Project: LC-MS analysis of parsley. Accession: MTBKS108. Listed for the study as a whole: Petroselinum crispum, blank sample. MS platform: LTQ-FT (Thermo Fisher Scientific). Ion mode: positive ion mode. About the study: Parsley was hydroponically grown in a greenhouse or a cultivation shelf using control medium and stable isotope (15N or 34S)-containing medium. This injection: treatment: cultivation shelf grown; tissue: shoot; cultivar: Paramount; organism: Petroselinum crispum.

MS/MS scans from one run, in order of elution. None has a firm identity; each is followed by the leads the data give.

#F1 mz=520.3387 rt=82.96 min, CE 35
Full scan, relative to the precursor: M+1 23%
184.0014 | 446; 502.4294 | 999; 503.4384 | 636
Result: Best ion formula, uncertain: C26H51NO7P+. This scan alone may not settle the call. Much of the strong signal is not assigned to this ion.

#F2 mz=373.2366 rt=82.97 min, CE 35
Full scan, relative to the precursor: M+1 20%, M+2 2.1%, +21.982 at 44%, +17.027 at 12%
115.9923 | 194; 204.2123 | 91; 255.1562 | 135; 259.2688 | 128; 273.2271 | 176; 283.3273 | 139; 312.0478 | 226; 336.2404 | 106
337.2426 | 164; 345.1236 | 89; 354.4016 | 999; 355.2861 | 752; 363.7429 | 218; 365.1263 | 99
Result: Best ion formula, uncertain: C23H33O4+. This ion alone may not settle the call. Much of the strong signal is not assigned to this ion.

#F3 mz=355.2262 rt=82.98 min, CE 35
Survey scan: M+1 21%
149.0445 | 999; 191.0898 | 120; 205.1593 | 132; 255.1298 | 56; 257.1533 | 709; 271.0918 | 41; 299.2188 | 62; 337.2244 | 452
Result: Best ion formula, uncertain: C23H31O3+. This scan alone may not settle the call. Much of the strong signal is not assigned to this ion.
